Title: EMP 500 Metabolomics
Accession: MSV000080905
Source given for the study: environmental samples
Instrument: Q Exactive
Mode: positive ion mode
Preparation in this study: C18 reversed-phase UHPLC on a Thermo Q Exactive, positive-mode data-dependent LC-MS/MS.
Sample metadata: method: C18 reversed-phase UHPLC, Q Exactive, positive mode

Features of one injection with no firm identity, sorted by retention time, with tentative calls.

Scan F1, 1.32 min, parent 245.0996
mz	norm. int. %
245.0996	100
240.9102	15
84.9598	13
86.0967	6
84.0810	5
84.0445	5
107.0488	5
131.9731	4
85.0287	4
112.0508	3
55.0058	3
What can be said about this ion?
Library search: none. No formula scored well. Low-mass fragments fit 86.0967 C5H12N+, 84.0810 C5H10N+, 84.0445 C4H6NO+. Often a marker: 86.0967 (leucine or isoleucine immonium), 84.0810 (lysine or pipecolate immonium), 84.0445 (glutamate or glutamine fragment); isomers are possible.

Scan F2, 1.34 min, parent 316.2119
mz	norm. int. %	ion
316.2113	100	C16H30NO5+ (precursor)
216.1236	83	C10H18NO4+
176.0927	20	C7H14NO4+
159.0658	18	C7H11O4+
116.0704	8	C5H10NO2+
86.0967	8	C5H12N+
84.0809	8	C5H10N+
70.0656	7	C4H8N+
184.0731	5
102.0915	5	C5H12NO+
88.0390	5	C3H6NO2+
123.1170	4	C9H15+
133.1306	4
60.0450	4	C2H6NO+
85.9872	4	C2NO3+
57.9333	4
118.0092	3
What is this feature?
Tentatively COC(=O)CCC(=O)OCCN1C(C)(C)CC(O)CC1(C)C (C16H29NO5, [M+H]+).
Candidates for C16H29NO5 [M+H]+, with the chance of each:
  COC(=O)CCC(=O)OCCN1C(C)(C)CC(O)CC1(C)C 62%
  C=C(CC(=O)OC)OOCCN1C(C)(C)CC(O)CC1(C)C 6%
  COC(=O)CCC(=O)OCCN1C(C)(C)CCC(O)C1(C)C 3%
  something else 29%

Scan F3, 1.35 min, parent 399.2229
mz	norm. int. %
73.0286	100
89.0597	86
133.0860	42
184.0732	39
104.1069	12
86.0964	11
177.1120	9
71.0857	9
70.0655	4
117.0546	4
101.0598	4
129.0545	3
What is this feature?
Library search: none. Ranked ion formulas (unconfirmed): C18H31N4O6+ 0.21. Low-mass fragments fit 133.0860 C6H13O3+, 104.1069 C5H14NO+, 89.0597 C4H9O2+, 86.0964 C5H12N+, 73.0286 C3H5O2+, 71.0857 C5H11+. Often a marker: 133.0860 (polyethylene glycol unit), 89.0597 (polyethylene glycol unit); isomers are possible.

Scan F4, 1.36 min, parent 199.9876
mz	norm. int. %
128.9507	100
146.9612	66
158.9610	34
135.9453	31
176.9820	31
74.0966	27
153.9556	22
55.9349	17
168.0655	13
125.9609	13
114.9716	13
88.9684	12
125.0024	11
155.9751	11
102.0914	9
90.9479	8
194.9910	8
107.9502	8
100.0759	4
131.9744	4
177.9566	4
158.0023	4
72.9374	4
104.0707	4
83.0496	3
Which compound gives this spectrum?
Reads as inorganic or metal-containing ion.

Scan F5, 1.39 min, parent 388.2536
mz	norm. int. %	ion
89.0597	100	C4H9O2+ (piece *CCOCCO)
133.0858	60	C6H13O3+ (piece *CCOCCOCCO)
371.2275	24	C16H35O9+ (NH3 lost)
177.1125	15	C8H17O4+ (piece *CCOCCOCCOCCO)
86.0966	10
84.0809	9
70.0654	9
129.1023	5
87.0441	5	C4H7O2+
72.0810	5
116.0704	4
130.0499	3
134.0893	3
What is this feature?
[M+NH4]+ of C16H34O9, probably Octaethylene glycol, OCCOCCOCCOCCOCCOCCOCCOCCO. Likely class: Organooxygen compounds.
Candidates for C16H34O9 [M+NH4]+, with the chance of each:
  Octaethylene glycol, OCCOCCOCCOCCOCCOCCOCCOCCO 90%
  something else 10%

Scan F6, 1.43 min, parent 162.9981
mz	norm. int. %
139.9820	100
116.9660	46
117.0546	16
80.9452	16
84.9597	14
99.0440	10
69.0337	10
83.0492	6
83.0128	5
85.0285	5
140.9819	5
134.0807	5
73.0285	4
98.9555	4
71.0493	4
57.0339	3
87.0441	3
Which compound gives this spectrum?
Reads as inorganic or metal-containing ion. A better scan would help confirm this.

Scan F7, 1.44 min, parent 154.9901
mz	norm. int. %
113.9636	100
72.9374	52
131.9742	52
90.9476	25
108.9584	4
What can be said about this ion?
Reads as inorganic or metal-containing ion.

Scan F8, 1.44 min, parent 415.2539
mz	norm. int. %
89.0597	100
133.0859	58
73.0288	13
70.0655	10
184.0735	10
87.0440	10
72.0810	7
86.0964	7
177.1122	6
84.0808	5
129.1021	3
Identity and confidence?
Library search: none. Ranked ion formulas (unconfirmed): C19H35N4O6+ 0.17. Low-mass fragments fit 133.0859 C6H13O3+, 89.0597 C4H9O2+, 87.0440 C4H7O2+, 86.0964 C5H12N+, 84.0808 C5H10N+, 73.0288 C3H5O2+, 72.0810 C4H10N+, 70.0655 C4H8N+. Often a marker: 133.0859 (polyethylene glycol unit), 89.0597 (polyethylene glycol unit); isomers are possible.

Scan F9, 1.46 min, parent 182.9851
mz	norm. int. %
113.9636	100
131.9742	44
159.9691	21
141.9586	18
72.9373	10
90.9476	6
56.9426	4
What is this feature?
Reads as inorganic or metal-containing ion.

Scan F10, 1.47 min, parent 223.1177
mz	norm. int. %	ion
73.0286	100	C3H5O2+
89.0597	54	C4H9O2+
164.1201	47
155.9745	24
133.0860	18	C6H13O3+ (C3H6O3 lost)
200.9721	15
177.9563	12
113.9636	11
141.9585	8
156.9826	7
159.9692	7
195.1223	7	C8H19O5+ (CO lost)
199.9962	6
176.9809	5
174.9932	5
114.1279	5
Identity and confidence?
Tentatively 2-[2-[2-(2-hydroxyethoxy)ethoxy]ethoxy]ethyl formate, O=COCCOCCOCCOCCO or a related isomer (C9H18O6, [M+H]+).
Candidates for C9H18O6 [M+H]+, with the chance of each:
  2-[2-[2-(2-hydroxyethoxy)ethoxy]ethoxy]ethyl formate, O=COCCOCCOCCOCCO 36%
  something else 64%

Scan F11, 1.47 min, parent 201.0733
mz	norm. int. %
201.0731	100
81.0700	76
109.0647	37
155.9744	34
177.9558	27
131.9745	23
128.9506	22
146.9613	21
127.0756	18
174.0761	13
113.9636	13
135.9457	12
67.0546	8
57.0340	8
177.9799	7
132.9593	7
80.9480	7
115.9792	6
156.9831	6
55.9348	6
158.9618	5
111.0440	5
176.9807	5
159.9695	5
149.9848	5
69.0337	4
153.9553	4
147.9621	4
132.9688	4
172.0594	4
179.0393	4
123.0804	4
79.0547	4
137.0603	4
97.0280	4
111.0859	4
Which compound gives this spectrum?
Reads as inorganic or metal-containing ion. A better scan would help confirm this.

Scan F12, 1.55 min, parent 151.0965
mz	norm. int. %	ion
89.0597	100	C4H9O2+ (piece *CCOCCO)
128.0191	26
100.0243	13
122.0191	11
132.0654	11
86.0601	9
104.0704	8
105.0032	7
105.0696	6
57.0340	4	C3H5O+ (C3H10O3 lost)
107.0700	4	C4H11O3+ (C2H4O lost)
92.9000	4
146.0297	4
84.9597	4
99.0031	4
56.0498	4
What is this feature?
[M+H]+ of C6H14O4, probably Triethylene glycol, OCCOCCOCCO.
Candidates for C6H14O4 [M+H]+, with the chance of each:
  Triethylene glycol, OCCOCCOCCO 80%
  something else 20%

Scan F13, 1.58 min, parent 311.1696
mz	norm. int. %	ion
89.0597	100	C4H9O2+ (piece *CCOCCO)
73.0286	77	C3H5O2+
133.0858	49	C6H13O3+ (piece *CCOCCOCCO)
184.0737	7
70.0655	7
283.1753	7	C12H27O7+ (CO lost)
239.1489	7	C10H23O6+ (C3H4O2 lost)
177.1117	6	C8H17O4+ (piece *CCOCCOCCOCCO)
86.0965	4
84.9600	4
288.9260	3
120.0811	3
Which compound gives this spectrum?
[M+H]+ of C13H26O8, probably O=COCCOCCOCCOCCOCCOCCO.
Candidates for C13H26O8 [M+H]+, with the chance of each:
  O=COCCOCCOCCOCCOCCOCCO 71%
  O=C(O)CCOCCOCCOCCOCCOCCO 3%
  something else 26%

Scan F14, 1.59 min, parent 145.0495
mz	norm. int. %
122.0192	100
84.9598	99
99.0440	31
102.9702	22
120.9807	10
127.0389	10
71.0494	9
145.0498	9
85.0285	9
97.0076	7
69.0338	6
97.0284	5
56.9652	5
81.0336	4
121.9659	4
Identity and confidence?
Ion formula probably C6H9O4+. Some main peaks are unassigned, so the spectrum may be mixed.

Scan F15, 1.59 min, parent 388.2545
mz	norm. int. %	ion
89.0597	100	C4H9O2+ (piece *CCOCCO)
133.0859	74	C6H13O3+ (piece *CCOCCOCCO)
371.2260	21	C16H35O9+ (NH3 lost)
86.0965	18
70.0654	17
177.1117	17	C8H17O4+ (piece *CCOCCOCCOCCO)
144.0653	16
184.0732	15	C9H12O4+•
104.1070	11
84.0808	10
72.0811	6
116.0703	5
129.1020	5
87.0442	4	C4H7O2+
102.0545	3
74.0602	3
What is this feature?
[M+NH4]+ of C16H34O9, probably Octaethylene glycol, OCCOCCOCCOCCOCCOCCOCCOCCO.
Candidates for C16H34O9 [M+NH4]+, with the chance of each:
  Octaethylene glycol, OCCOCCOCCOCCOCCOCCOCCOCCO 88%
  something else 12%
